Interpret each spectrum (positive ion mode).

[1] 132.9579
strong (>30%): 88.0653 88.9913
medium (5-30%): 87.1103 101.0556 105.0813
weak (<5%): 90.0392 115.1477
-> Likely inorganic or metal-containing ion. This scan alone may not settle the call. tR 9.7 min.

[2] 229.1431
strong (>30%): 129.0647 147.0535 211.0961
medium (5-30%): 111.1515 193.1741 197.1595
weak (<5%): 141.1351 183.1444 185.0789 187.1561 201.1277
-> Ion formula C12H21O4+; adduct and structure open. This scan alone may not settle the call. Some main peaks are unassigned, so the spectrum may be mixed. tR 9.7 min.

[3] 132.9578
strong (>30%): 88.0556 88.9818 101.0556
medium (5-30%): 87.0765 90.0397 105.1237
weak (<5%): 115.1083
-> Likely inorganic or metal-containing ion. This scan alone may not settle the call. tR 9.7 min.

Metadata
Mass spectrometer: LTQ Orbitrap Velos (Thermo Scientific)
Run details: run type: pooled QC
Project: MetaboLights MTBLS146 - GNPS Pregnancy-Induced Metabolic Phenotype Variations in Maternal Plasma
Keywords: Homo sapiens
